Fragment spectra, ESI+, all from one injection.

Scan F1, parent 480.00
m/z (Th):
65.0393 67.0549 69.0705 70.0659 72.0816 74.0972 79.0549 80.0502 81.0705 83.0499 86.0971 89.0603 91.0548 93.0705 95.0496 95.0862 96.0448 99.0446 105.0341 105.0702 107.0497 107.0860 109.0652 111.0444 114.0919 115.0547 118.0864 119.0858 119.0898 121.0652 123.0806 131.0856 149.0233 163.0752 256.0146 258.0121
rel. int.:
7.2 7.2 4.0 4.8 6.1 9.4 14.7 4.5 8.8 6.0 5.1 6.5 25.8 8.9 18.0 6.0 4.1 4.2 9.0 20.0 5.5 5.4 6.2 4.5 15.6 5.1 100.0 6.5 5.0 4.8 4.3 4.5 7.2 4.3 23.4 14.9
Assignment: By mass alone: 119.0858 C9H11+, 118.0864 C5H12NO2+, 115.0547 C9H7+, 114.0919 C6H12NO+, 109.0652 C7H9O+, 107.0860 C8H11+, 105.0702 C8H9+, 95.0496 C6H7O+. RT = 3.9 min

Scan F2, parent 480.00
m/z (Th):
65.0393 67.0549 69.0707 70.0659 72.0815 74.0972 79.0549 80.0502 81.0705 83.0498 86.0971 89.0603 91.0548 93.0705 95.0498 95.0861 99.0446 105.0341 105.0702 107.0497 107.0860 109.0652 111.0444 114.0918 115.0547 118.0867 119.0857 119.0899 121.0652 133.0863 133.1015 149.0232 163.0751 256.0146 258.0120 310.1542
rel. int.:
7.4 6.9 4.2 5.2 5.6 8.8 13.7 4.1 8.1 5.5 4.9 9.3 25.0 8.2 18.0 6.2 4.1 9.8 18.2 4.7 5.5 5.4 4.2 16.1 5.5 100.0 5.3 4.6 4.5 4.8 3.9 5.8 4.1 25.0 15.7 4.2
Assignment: By mass alone: 119.0857 C9H11+, 118.0867 C5H12NO2+, 115.0547 C9H7+, 114.0918 C6H12NO+, 109.0652 C7H9O+, 107.0860 C8H11+, 105.0702 C8H9+. RT = 4.0 min

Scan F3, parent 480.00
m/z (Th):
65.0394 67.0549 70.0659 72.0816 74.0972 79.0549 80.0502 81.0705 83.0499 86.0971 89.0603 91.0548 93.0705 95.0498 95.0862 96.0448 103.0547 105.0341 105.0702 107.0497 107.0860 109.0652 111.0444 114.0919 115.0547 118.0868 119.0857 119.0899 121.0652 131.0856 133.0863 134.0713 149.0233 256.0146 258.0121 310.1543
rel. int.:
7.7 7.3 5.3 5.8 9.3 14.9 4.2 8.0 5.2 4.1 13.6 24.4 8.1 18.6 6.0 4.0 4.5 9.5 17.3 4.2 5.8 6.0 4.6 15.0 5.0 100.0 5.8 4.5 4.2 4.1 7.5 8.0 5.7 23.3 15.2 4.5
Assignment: By mass alone: 134.0713 C7H8N3+, 133.0863 C6H13O3+, 119.0857 C9H11+, 118.0868 C5H12NO2+, 114.0919 C6H12NO+, 109.0652 C7H9O+, 107.0860 C8H11+, 105.0702 C8H9+. RT = 4.0 min

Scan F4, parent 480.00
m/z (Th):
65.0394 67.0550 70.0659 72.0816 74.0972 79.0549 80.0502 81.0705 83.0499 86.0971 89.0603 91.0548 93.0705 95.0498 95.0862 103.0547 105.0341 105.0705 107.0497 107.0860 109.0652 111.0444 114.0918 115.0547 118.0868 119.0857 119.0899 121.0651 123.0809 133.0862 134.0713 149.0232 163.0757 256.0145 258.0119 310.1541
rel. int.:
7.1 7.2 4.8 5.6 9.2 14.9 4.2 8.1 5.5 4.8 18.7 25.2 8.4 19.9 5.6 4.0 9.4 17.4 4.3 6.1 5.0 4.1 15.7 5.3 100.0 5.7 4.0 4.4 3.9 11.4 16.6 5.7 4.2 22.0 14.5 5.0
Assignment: By mass alone: 134.0713 C7H8N3+, 133.0862 C6H13O3+, 119.0857 C9H11+, 118.0868 C5H12NO2+, 115.0547 C9H7+, 114.0918 C6H12NO+, 109.0652 C7H9O+, 107.0860 C8H11+. RT = 4.0 min

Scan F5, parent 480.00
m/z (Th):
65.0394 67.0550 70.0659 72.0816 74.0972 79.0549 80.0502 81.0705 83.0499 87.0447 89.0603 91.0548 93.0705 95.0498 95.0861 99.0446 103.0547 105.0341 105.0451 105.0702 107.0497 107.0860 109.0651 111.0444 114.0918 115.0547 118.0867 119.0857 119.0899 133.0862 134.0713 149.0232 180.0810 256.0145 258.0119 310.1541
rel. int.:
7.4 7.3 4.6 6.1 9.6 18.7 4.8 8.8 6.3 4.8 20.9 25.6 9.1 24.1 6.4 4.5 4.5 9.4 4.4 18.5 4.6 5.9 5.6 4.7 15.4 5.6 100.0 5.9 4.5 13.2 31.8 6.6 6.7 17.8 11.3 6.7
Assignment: By mass alone: 134.0713 C7H8N3+, 133.0862 C6H13O3+, 119.0857 C9H11+, 118.0867 C5H12NO2+, 115.0547 C9H7+, 114.0918 C6H12NO+, 109.0651 C7H9O+, 107.0860 C8H11+, 105.0702 C8H9+. RT = 4.0 min

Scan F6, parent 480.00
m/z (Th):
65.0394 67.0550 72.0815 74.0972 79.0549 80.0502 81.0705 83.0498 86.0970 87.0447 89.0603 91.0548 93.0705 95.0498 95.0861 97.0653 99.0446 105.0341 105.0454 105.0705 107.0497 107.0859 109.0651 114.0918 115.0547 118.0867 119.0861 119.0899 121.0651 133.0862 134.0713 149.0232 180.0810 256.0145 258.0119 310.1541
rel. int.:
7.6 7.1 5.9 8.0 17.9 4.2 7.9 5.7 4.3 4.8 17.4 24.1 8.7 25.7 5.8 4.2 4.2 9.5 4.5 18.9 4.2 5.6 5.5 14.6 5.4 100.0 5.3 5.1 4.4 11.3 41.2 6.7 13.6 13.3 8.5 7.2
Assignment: By mass alone: 134.0713 C7H8N3+, 133.0862 C6H13O3+, 119.0861 C9H11+, 118.0867 C5H12NO2+, 115.0547 C9H7+, 114.0918 C6H12NO+, 109.0651 C7H9O+, 107.0859 C8H11+. RT = 4.0 min

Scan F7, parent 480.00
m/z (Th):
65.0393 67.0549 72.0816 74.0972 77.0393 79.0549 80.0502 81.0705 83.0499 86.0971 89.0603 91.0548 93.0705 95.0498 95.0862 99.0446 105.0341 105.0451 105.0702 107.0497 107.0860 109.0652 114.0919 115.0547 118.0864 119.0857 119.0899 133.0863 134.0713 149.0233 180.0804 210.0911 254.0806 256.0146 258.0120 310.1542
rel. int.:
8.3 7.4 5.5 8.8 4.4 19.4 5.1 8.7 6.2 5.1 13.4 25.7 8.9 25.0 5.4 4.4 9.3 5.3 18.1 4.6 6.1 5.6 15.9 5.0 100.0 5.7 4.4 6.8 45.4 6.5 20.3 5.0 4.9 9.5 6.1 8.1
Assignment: By mass alone: 134.0713 C7H8N3+, 133.0863 C6H13O3+, 119.0857 C9H11+, 118.0864 C5H12NO2+, 114.0919 C6H12NO+, 109.0652 C7H9O+, 107.0860 C8H11+, 105.0702 C8H9+, 105.0451 C6H5N2+. RT = 4.0 min

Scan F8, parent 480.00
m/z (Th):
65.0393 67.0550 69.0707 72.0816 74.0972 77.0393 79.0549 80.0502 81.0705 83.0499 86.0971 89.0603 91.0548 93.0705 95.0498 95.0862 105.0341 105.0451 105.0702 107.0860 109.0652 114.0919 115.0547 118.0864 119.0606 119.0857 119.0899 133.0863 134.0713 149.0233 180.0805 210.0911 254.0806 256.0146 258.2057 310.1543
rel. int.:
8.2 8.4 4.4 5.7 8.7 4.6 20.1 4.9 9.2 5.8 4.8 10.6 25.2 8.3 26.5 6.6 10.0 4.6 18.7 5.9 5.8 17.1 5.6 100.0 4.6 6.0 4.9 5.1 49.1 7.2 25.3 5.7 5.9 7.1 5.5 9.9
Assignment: By mass alone: 134.0713 C7H8N3+, 133.0863 C6H13O3+, 119.0857 C9H11+, 118.0864 C5H12NO2+, 115.0547 C9H7+, 114.0919 C6H12NO+, 109.0652 C7H9O+, 107.0860 C8H11+, 105.0702 C8H9+. RT = 4.0 min

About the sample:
Organism listed for the study: Water
Method: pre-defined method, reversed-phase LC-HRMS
Material: river water passive sampler extract
Repository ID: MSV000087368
